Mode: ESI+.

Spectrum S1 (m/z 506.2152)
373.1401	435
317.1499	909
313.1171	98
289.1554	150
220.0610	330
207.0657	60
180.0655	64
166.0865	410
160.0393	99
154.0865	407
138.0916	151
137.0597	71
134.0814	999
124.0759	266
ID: By mass alone: 154.0865 C8H12NO2+, 138.0916 C8H12NO+, 134.0814 C5H12NO3+, 124.0759 C7H10NO+. Formula: undetermined. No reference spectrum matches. RT 2.3 min.

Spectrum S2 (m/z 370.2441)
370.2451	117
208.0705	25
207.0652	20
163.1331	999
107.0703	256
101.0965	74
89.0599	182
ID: Ranked ion formulas (unconfirmed): C16H36NO8+ 0.75. If right, neutral C16H32O8, [M+NH4]+. Assuming C16H36NO8+: peaks explained: 163.1331 C8H19O3+, 107.0703 C4H11O3+, 101.0965 C6H13O+, 89.0599 C4H9O2+. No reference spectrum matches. RT 2.2 min.

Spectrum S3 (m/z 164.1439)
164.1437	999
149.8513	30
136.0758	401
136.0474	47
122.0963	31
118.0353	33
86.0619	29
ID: Ion formula probably C11H18N+. A better scan would help confirm this. RT 1.8 min.

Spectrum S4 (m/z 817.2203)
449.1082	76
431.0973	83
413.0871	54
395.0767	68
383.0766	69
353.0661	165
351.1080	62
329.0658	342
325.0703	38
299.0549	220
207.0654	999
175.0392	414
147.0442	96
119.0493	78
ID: Tentatively 7-O-(6-sinapoylglucosyl)isoorientin, COc1cc(C=CC(=O)OCC2OC(Oc3cc4oc(-c5ccc(O)c(O)c5)cc(=O)c4c(O)c3C3OC(CO)C(O)C(O)C3O)C(O)C(O)C2O)cc(OC)c1O or a related isomer (C38H40O20, [M+H]+). (p = 0.53). RT 2.4 min.
Ranked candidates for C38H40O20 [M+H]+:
  7-O-(6-sinapoylglucosyl)isoorientin, COc1cc(C=CC(=O)OCC2OC(Oc3cc4oc(-c5ccc(O)c(O)c5)cc(=O)c4c(O)c3C3OC(CO)C(O)C(O)C3O)C(O)C(O)C2O)cc(OC)c1O, p=27%
  something else, p=73%
Peaks:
  m/z 119.0493 C8H7O+
  m/z 147.0442 C9H7O2+
  m/z 175.0392 C10H7O3+
  m/z 207.0654 C11H11O4+
  m/z 299.0549 C16H11O6+
  m/z 329.0658 C17H13O7+
  m/z 351.1080 C17H19O8+
  m/z 353.0661 C19H13O7+
  m/z 383.0766 C20H15O8+
  m/z 395.0767 C21H15O8+
  m/z 413.0871 C21H17O9+
  m/z 431.0973 C21H19O10+
  m/z 449.1082 C21H21O11+

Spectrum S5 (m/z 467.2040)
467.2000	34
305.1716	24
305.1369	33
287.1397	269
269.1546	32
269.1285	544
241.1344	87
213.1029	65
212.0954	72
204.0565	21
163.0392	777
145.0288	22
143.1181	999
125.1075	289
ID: Neutral losses: C6H12O6 to 287.1397. By mass alone: 143.1181 C7H15N2O+, 125.1075 C7H13N2+. Ranked ion formulas (unconfirmed): C22H31N2O9+ 0.31; C23H35N2O4S2+ 0.12. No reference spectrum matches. RT 2.1 min.

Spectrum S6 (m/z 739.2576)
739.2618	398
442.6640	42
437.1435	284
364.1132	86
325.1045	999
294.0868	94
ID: Ranked ion formulas (unconfirmed): C36H44NaO15+ 0.35. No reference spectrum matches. RT 2.4 min.

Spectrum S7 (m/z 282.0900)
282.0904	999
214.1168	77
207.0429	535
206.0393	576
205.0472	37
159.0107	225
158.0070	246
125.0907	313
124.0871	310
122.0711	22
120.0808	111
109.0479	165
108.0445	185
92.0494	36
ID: By mass alone: 124.0871 C6H10N3+, 120.0808 C8H10N+, 108.0445 C6H6NO+, 92.0494 C6H6N+. Formula: undetermined. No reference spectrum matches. RT 2.0 min.

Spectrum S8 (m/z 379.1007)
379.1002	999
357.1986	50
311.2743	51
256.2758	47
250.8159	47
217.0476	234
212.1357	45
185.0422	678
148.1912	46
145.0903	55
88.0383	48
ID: Ion C16H20NaO9+, likely [M+Na]+ of C16H20O9; structure open. (p = 0.87). RT 1.9 min.
Ranked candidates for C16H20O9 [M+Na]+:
  COc1cc(C=CC(=O)O)ccc1OC1OC(CO)C(O)C(O)C1O, p=27%
  COc1ccc(C=CC(=O)O)cc1OC1OC(CO)C(O)C(O)C1O, p=12%
  Feruloyl Hexoside, COc1cc(C=CC(=O)OC2OC(CO)C(O)C(O)C2O)ccc1O, p=8%
  Gentiopicroside, C=CC1C2=CCOC(=O)C2=COC1OC1OC(CO)C(O)C(O)C1O, p=7%
  COc1ccc(C=CC(=O)O)c(OC2OC(CO)C(O)C(O)C2O)c1, p=4%
  something else, p=42%
Peaks:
  m/z 185.0422 C6H10NaO5+
  m/z 217.0476 C10H10NaO4+
  m/z 379.1002 C16H20NaO9+ (precursor)

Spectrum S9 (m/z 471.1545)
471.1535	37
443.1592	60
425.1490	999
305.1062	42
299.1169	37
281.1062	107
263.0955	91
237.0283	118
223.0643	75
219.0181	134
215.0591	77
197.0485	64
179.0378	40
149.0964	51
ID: Neutral losses: CH2O2 to 425.1490. By mass alone: 149.0964 C10H13O+. Formula: undetermined. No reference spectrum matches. RT 1.9 min.

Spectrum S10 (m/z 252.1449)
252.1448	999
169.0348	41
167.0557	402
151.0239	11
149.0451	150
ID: Likely siloxane background ion. (p = 0.95). RT 2.4 min.

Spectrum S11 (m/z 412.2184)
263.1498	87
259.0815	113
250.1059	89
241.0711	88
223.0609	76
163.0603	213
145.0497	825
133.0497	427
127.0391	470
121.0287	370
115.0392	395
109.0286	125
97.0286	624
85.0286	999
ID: Likely 3-Hexenylvicianoside, CCC=CCCOC1OC(COC2OCC(O)C(O)C2O)C(O)C(O)C1O or a close isomer (C17H30O10, [M+NH4]+). (p = 0.73). RT 1.9 min.
Ranked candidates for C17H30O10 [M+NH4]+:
  3-Hexenylvicianoside, CCC=CCCOC1OC(COC2OCC(O)C(O)C2O)C(O)C(O)C1O, p=39%
  CCC=CCCOC1OC(COC2OC(CO)C(O)C2O)C(O)C(O)C1O, p=9%
  CCC=CCCOC1OC(COC2OCC(O)(CO)C2O)C(O)C(O)C1O, p=4%
  something else, p=48%
Peaks:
  m/z 85.0286 C4H5O2+
  m/z 97.0286 C5H5O2+
  m/z 109.0286 C6H5O2+
  m/z 115.0392 C5H7O3+
  m/z 121.0287 C7H5O2+
  m/z 127.0391 C6H7O3+
  m/z 133.0497 C5H9O4+
  m/z 145.0497 C6H9O4+
  m/z 163.0603 C6H11O5+
  m/z 223.0609 C11H11O5+
  m/z 263.1498 C12H23O6+

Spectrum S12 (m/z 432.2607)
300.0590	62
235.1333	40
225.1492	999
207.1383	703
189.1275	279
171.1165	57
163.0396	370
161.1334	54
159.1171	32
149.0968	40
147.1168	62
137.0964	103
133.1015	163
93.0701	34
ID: By mass alone: 171.1165 C13H15+, 161.1334 C12H17+, 147.1168 C11H15+, 137.0964 C9H13O+, 133.1015 C10H13+. Ranked ion formulas (unconfirmed): C22H42NO3S2+ 0.10. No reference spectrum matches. RT 2.3 min.

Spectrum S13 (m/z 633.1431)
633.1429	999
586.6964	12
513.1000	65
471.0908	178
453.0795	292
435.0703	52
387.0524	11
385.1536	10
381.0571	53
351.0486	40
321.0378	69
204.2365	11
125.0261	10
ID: Tentatively Lutonarin, O=c1cc(-c2ccc(O)c(O)c2)oc2cc(OC3OC(CO)C(O)C(O)C3O)c(C3OC(CO)C(O)C(O)C3O)c(O)c12 or a related isomer (C27H30O16, [M+Na]+). Class: Flavonoids. (p = 0.53). RT 2.2 min.
Ranked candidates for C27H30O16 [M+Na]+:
  Lutonarin, O=c1cc(-c2ccc(O)c(O)c2)oc2cc(OC3OC(CO)C(O)C(O)C3O)c(C3OC(CO)C(O)C(O)C3O)c(O)c12, p=20%
  Meloside L, O=c1cc(-c2ccc(O)c(O)c2)oc2cc(O)c(C3OC(CO)C(O)C(O)C3OC3OC(CO)C(O)C(O)C3O)c(O)c12, p=6%
  2''-O-Galactopyranosylorientin, O=c1cc(-c2ccc(O)c(O)c2)oc2c(C3OC(CO)C(O)C(O)C3OC3OC(CO)C(O)C(O)C3O)c(O)cc(O)c12, p=4%
  something else, p=70%
Peaks:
  m/z 321.0378 C16H10NaO6+
  m/z 351.0486 C17H12NaO7+
  m/z 381.0571 C18H14NaO8+
  m/z 435.0703 C21H16NaO9+
  m/z 453.0795 C21H18NaO10+
  m/z 471.0908 C21H20NaO11+
  m/z 513.1000 C23H22NaO12+
  m/z 633.1429 C27H30NaO16+ (precursor)

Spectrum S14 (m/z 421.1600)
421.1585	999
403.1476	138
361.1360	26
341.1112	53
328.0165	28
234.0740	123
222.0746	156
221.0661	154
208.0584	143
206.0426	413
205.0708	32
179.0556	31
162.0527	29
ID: Ion formula probably C18H26N2NaO8+. (p = 0.60). RT 1.7 min.
Peaks:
  m/z 162.0527 C7H9NNaO2+
  m/z 179.0556 C6H11O6+
  m/z 205.0708 C8H13O6+
  m/z 206.0426 C8H9NNaO4+
  m/z 208.0584 C8H11NNaO4+
  m/z 221.0661 C8H13O7+
  m/z 222.0746 C9H13NNaO4+
  m/z 234.0740 C10H13NNaO4+
  m/z 361.1360 C16H22N2NaO6+
  m/z 403.1476 C18H24N2NaO7+
  m/z 421.1585 C18H26N2NaO8+ (precursor)

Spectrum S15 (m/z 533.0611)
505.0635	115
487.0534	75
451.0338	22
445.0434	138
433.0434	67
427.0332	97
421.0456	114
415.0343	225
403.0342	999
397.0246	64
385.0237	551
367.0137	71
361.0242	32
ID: Ranked ion formulas (unconfirmed): C14H22NaO20+ 0.39; C20H21O15S+ 0.16. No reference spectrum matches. RT 2.3 min.

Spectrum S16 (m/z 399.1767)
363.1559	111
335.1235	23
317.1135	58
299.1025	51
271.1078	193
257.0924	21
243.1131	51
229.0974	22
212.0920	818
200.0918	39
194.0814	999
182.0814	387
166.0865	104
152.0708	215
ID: Ion formula probably C18H27N2O8+. (p = 0.84). RT 1.7 min.
Peaks:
  m/z 152.0708 C8H10NO2+
  m/z 166.0865 C9H12NO2+
  m/z 182.0814 C9H12NO3+
  m/z 194.0814 C10H12NO3+
  m/z 212.0920 C10H14NO4+
  m/z 271.1078 C15H15N2O3+
  m/z 299.1025 C16H15N2O4+
  m/z 317.1135 C16H17N2O5+
  m/z 363.1559 C18H23N2O6+

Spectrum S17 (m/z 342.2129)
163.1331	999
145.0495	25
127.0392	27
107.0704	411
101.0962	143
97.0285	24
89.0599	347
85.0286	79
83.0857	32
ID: Likely CCCCOCCOCCOC1OC(CO)C(O)C(O)C1O or a close isomer (C14H28O8, [M+NH4]+). (p = 0.74). RT 2.2 min.
Ranked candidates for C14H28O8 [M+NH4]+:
  CCCCOCCOCCOC1OC(CO)C(O)C(O)C1O, p=74%
  something else, p=26%
Peaks:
  m/z 85.0286 C4H5O2+
  m/z 89.0599 C4H9O2+
  m/z 101.0962 C6H13O+
  m/z 107.0704 C4H11O3+
  m/z 163.1331 C8H19O3+

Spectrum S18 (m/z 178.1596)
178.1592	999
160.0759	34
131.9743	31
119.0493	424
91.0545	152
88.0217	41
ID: Ion formula probably C12H20N+. A better scan would help confirm this. RT 1.7 min.

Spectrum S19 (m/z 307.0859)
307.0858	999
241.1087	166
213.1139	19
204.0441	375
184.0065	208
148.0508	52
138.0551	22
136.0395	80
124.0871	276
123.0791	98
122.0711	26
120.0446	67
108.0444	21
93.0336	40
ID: [M+H]+ of C13H14N4O3S, probably Cc1cc(C)nc(NS(=O)(=O)c2ccc(NC=O)cc2)n1. (p = 0.73). RT 2.0 min.
Ranked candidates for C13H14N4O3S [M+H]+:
  Cc1cc(C)nc(NS(=O)(=O)c2ccc(NC=O)cc2)n1, p=73%
  something else, p=27%
Peaks:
  m/z 93.0336 C6H5O+
  m/z 108.0444 C6H6NO+
  m/z 120.0446 C7H6NO+ (*c1ccc(NC=O)cc1)
  m/z 122.0711 C6H8N3+ (*Nc1nc(C)cc(C)n1)
  m/z 123.0791 C6H9N3+•
  m/z 124.0871 C6H10N3+ (*Nc1nc(C)cc(C)n1)
  m/z 136.0395 C7H6NO2+
  m/z 138.0551 C7H8NO2+
  m/z 148.0508 C7H6N3O+
  m/z 184.0065 C7H6NO3S+ (*S(=O)(=O)c1ccc(NC=O)cc1)
  m/z 204.0441 C6H10N3O3S+
  m/z 213.1139 C12H13N4+
  m/z 241.1087 C13H13N4O+
  m/z 307.0858 C13H15N4O3S+ (precursor)

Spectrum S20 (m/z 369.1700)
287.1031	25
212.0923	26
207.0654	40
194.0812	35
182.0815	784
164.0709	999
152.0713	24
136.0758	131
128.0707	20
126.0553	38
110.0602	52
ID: By mass alone: 136.0758 C8H10NO+, 110.0602 C6H8NO+. Ranked ion formulas (unconfirmed): C14H29N2O7S+ 0.18; C16H26N4O4P+ 0.10. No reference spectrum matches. RT 1.7 min.

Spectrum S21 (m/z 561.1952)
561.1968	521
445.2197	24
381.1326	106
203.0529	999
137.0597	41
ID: Likely Tanegoside (Not validated), COc1cc(C2OCC(C(OC3OC(CO)C(O)C(O)C3O)c3ccc(O)c(OC)c3)C2CO)ccc1O or a close isomer (C26H34O12, [M+Na]+). (p = 0.86). RT 1.9 min.
Ranked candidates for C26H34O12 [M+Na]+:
  Tanegoside (Not validated), COc1cc(C2OCC(C(OC3OC(CO)C(O)C(O)C3O)c3ccc(O)c(OC)c3)C2CO)ccc1O, p=18%
  something else, p=82%
Peaks:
  m/z 137.0597 C8H9O2+
  m/z 203.0529 C6H12NaO6+
  m/z 381.1326 C20H22NaO6+
  m/z 561.1968 C26H34NaO12+ (precursor)

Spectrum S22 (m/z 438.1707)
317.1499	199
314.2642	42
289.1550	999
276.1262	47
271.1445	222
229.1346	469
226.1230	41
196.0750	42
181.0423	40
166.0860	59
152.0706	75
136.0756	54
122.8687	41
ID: Ranked ion formulas (unconfirmed): C20H28N3O6S+ 0.28. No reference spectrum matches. RT 2.4 min.

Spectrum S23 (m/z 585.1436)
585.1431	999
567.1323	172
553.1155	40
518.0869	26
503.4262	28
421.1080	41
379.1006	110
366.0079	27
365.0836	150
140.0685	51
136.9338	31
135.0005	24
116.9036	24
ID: Ion C23H30NaO16+, likely [M+Na]+ of C23H30O16; structure open. A better scan would help confirm this. (p = 0.79). RT 2.2 min.
Peaks:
  m/z 365.0836 C15H18NaO9+
  m/z 366.0079 C11H10O14+•
  m/z 379.1006 C16H20NaO9+
  m/z 518.0869 C18H23NaO16+•
  m/z 553.1155 C22H26NaO15+
  m/z 567.1323 C23H28NaO15+
  m/z 585.1431 C23H30NaO16+ (precursor)

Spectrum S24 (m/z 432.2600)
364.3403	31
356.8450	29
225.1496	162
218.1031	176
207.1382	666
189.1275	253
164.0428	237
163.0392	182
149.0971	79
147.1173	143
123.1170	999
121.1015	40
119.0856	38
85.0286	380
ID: Ion C21H38NO8+, likely [M+NH4]+ of C21H34O8; structure open. (p = 0.73). RT 1.9 min.
Peaks:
  m/z 85.0286 C4H5O2+
  m/z 123.1170 C9H15+
  m/z 147.1173 C11H15+
  m/z 149.0971 C10H13O+
  m/z 163.0392 C9H7O3+
  m/z 189.1275 C13H17O+
  m/z 207.1382 C13H19O2+
  m/z 218.1031 C9H16NO5+
  m/z 225.1496 C13H21O3+

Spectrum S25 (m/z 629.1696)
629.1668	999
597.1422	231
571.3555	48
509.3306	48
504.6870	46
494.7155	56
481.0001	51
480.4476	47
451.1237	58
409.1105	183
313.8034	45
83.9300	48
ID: Ion formula probably C25H34NaO17+. A better scan would help confirm this. (p = 0.79). RT 2.4 min.
Peaks:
  m/z 409.1105 C17H22NaO10+
  m/z 597.1422 C24H30NaO16+
  m/z 629.1668 C25H34NaO17+ (precursor)

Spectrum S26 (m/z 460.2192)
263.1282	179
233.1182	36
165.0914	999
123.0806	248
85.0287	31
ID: Ion formula probably C21H34NO10+. (p = 0.66). RT 1.9 min.
Peaks:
  m/z 123.0806 C8H11O+
  m/z 165.0914 C10H13O2+
  m/z 263.1282 C15H19O4+

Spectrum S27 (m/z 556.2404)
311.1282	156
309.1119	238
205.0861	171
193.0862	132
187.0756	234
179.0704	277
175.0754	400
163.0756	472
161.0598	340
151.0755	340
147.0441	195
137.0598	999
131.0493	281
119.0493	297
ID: Tentatively COc1cc(C(OC2OC(CO)C(O)C(O)C2O)C(CO)Oc2ccc(C=CCO)cc2OC)ccc1O or a related isomer (C26H34O12, [M+NH4]+). (p = 0.53). RT 2.2 min.
Ranked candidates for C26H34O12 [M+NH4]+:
  Citrusin A, COc1cc(C=CCO)ccc1OC(CO)C(O)c1ccc(OC2OC(CO)C(O)C(O)C2O)c(OC)c1, p=30%
  COc1ccc(C(OC2OC(CO)C(O)C(O)C2O)C(CO)Oc2ccc(C=CCO)cc2OC)cc1O, p=13%
  COc1cc(C(OC2OC(CO)C(O)C(O)C2O)C(CO)Oc2ccc(C=CCO)cc2OC)ccc1O, p=11%
  COc1cc(C(O)C(CO)Oc2ccc(C=CCOC3OC(CO)C(O)C(O)C3O)cc2OC)ccc1O, p=7%
  COc1cc(C(O)C(COC2OC(CO)C(O)C(O)C2O)Oc2ccc(C=CCO)cc2OC)ccc1O, p=7%
  something else, p=32%
Peaks:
  m/z 119.0493 C8H7O+
  m/z 131.0493 C9H7O+
  m/z 137.0598 C8H9O2+
  m/z 147.0441 C9H7O2+
  m/z 151.0755 C9H11O2+
  m/z 161.0598 C10H9O2+
  m/z 163.0756 C10H11O2+
  m/z 175.0754 C11H11O2+
  m/z 179.0704 C10H11O3+
  m/z 187.0756 C12H11O2+
  m/z 193.0862 C11H13O3+
  m/z 205.0861 C12H13O3+

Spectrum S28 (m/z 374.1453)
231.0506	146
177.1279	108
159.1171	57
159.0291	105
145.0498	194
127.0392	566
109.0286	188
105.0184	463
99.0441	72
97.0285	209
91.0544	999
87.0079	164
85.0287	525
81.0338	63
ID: Tentatively O=C(O)CC(=O)OCC1OC(OCc2ccccc2)C(O)C(O)C1O or a related isomer (C16H20O9, [M+NH4]+). (p = 0.56). RT 2.3 min.
Ranked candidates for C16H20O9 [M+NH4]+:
  O=C(O)CC(=O)OCC1OC(OCc2ccccc2)C(O)C(O)C1O, p=56%
  something else, p=44%
Peaks:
  m/z 81.0338 C5H5O+
  m/z 85.0287 C4H5O2+
  m/z 87.0079 C3H3O3+
  m/z 91.0544 C7H7+
  m/z 97.0285 C5H5O2+
  m/z 99.0441 C5H7O2+
  m/z 105.0184 C3H5O4+
  m/z 109.0286 C6H5O2+
  m/z 127.0392 C6H7O3+
  m/z 145.0498 C6H9O4+
  m/z 159.0291 C6H7O5+
  m/z 159.1171 C12H15+
  m/z 177.1279 C12H17O+
  m/z 231.0506 C9H11O7+

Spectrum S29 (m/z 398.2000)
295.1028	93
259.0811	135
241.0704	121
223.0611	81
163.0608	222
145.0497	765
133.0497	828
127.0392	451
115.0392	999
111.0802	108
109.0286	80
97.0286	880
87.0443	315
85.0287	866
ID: Tentatively C=C(C)CCOC1OC(COC2OCC(O)C(O)C2O)C(O)C(O)C1O or a related isomer (C16H28O10, [M+NH4]+). (p = 0.52). RT 1.7 min.
Ranked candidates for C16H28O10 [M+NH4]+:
  C=C(C)CCOC1OC(COC2OCC(O)C(O)C2O)C(O)C(O)C1O, p=8%
  C=C(C)CCOC1OC(COC2OC(CO)C(O)C2O)C(O)C(O)C1O, p=5%
  CCC=CCOC1OC(COC2OCC(O)C(O)C2O)C(O)C(O)C1O, p=5%
  something else, p=82%
Peaks:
  m/z 85.0287 C4H5O2+
  m/z 87.0443 C4H7O2+
  m/z 97.0286 C5H5O2+
  m/z 109.0286 C6H5O2+
  m/z 111.0802 C7H11O+
  m/z 115.0392 C5H7O3+
  m/z 127.0392 C6H7O3+
  m/z 133.0497 C5H9O4+
  m/z 145.0497 C6H9O4+
  m/z 163.0608 C6H11O5+
  m/z 295.1028 C11H19O9+

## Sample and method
Sample origin: Cucumis melo (melon)
Acquired on: Q Exactive
Sample: time: 5 days; treatment: co-inoculation Pseudomonas chlororaphis 1606 + Bacillus subtilis 3610; material: leaves
Data set: bacterized leaves
